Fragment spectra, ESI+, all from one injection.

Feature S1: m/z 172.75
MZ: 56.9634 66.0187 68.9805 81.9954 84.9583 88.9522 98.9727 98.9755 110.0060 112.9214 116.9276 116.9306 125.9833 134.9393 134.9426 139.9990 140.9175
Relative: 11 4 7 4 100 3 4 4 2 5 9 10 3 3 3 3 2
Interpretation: Reads as inorganic or metal-containing ion. It comes off at 141 s.

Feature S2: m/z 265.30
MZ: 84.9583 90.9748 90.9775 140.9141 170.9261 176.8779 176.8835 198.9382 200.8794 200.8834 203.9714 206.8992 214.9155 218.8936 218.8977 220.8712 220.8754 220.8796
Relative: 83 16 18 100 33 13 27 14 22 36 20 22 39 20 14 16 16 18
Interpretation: Reads as inorganic or metal-containing ion. This scan alone may not settle the call. It comes off at 141 s.

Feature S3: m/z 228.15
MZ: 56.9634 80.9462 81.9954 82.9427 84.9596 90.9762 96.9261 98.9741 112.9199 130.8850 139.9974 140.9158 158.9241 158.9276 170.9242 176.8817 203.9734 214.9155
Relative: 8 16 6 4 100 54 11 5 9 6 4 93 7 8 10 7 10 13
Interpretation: Reads as inorganic or metal-containing ion. It comes off at 141 s.

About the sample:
Species named by the depositors: Water
Preparation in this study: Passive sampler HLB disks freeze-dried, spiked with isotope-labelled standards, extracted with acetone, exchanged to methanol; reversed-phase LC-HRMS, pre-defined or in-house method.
Method: in-house method, reversed-phase LC-HRMS
Material: river water passive sampler extract
